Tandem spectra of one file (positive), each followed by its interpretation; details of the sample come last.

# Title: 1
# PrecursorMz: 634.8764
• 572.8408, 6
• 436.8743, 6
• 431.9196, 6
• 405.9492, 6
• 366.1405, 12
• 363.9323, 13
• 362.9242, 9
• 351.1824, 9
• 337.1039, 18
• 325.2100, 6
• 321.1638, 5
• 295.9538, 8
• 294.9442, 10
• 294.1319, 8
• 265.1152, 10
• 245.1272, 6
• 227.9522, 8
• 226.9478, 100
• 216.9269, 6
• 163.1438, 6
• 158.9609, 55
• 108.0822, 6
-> Reads as inorganic or metal-containing ion. A better scan would help confirm this. Estimated probability 0.78. It comes off at 797 s.

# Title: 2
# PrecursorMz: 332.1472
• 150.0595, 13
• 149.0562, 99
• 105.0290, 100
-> Ion formula C18H22NO5+; adduct and structure open. A better scan would help confirm this. Some main peaks are unassigned, so the spectrum may be mixed. It comes off at 826 s.

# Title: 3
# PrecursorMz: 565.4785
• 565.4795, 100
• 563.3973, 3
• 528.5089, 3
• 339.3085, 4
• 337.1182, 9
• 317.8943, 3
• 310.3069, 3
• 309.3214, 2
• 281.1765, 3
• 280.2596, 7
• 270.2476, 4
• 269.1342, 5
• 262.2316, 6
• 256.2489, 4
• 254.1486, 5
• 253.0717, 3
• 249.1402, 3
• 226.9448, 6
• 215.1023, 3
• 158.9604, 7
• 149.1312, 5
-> Ion formula C33H66NaO5+; adduct and structure open. Another ion of the same compound would help confirm this. It comes off at 784 s.

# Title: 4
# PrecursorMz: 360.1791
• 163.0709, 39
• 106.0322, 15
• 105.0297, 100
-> Ion formula probably C20H26NO5+. A better scan would help confirm this. Some main peaks are unassigned, so the spectrum may be mixed. It comes off at 812 s.

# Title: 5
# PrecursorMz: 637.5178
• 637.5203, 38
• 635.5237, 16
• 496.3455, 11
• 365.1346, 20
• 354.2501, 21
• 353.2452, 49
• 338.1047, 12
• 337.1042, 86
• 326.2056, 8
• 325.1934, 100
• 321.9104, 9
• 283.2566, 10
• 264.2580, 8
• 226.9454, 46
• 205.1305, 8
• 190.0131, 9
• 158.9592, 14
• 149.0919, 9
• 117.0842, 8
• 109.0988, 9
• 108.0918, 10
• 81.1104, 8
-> Ion formula probably C42H69O4+. It comes off at 787 s.

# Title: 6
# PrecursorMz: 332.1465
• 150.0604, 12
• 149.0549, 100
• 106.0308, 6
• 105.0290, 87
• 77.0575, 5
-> Ion formula probably C18H22NO5+. A better scan would help confirm this. Some main peaks are unassigned, so the spectrum may be mixed. It comes off at 776 s.

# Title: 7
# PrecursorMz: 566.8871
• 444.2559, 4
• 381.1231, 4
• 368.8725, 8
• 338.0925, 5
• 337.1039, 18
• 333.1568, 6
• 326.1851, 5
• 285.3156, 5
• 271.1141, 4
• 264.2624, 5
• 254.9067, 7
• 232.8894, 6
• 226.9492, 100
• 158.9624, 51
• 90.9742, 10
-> Reads as inorganic or metal-containing ion. Estimated probability 0.80. It comes off at 797 s.

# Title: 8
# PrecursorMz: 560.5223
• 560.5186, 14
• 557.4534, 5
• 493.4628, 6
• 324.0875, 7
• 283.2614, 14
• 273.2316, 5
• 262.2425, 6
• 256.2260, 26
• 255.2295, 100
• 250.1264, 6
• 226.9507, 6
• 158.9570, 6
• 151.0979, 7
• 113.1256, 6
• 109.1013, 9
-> Ion formula C33H70NO5+; adduct and structure open. A better scan would help confirm this. It comes off at 777 s.

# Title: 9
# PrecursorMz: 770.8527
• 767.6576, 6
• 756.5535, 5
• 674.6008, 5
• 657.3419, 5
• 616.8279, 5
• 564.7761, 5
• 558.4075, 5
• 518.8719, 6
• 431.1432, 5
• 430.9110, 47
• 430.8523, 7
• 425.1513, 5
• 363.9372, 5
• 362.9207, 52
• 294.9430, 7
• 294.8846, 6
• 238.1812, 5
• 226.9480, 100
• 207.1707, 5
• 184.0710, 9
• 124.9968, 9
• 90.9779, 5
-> Reads as salt cluster ion (C11H7O18F6Na10+). Estimated probability 0.90. It comes off at 795 s.

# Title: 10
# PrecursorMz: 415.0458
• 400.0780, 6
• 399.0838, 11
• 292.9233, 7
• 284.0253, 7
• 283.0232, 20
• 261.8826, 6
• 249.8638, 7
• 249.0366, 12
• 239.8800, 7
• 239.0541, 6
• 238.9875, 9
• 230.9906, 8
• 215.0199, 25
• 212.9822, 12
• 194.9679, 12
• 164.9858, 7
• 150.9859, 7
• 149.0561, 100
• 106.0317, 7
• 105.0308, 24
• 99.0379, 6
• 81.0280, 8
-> [M+H]+ of C15H15ClN4O6S; best candidate, uncertain: CCOC(=O)c1ccccc1S(=O)(=O)NC(=O)Nc1nc(Cl)cc(OC)n1. Estimated probability 0.57. It comes off at 812 s.
Fragment ions: 194.9679 C5H4ClO6+; 149.0561 C4H9N2O4+
Candidates for C15H15ClN4O6S [M+H]+, with the chance of each: CCOC(=O)c1ccccc1S(=O)(=O)NC(=O)Nc1nc(Cl)cc(OC)n1 57%; something else 43%

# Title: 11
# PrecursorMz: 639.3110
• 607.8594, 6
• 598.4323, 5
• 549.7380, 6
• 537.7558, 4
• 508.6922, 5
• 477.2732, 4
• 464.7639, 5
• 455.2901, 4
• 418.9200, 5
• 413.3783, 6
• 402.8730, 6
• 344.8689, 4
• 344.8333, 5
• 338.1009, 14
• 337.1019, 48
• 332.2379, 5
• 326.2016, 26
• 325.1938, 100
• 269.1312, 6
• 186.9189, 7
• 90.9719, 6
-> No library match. Tentative formulas, best first: C31H47N2O12+ (52% of fragment height). It comes off at 804 s.

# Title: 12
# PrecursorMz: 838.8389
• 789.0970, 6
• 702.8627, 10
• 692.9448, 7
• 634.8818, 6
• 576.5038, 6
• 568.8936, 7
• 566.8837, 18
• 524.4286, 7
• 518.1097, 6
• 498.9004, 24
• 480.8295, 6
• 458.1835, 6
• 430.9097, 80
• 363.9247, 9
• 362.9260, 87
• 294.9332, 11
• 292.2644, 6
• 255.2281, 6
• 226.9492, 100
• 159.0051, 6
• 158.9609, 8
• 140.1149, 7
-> Reads as salt cluster ion (C12H12O24Na13+). Estimated probability 0.71. It comes off at 796 s.

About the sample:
Sample origin: Homo sapiens
Mass spectrometer: maXis
Study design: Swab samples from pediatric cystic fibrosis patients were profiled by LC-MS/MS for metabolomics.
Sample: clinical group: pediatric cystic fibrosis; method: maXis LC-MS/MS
Study: Pediatric CF samples
Repository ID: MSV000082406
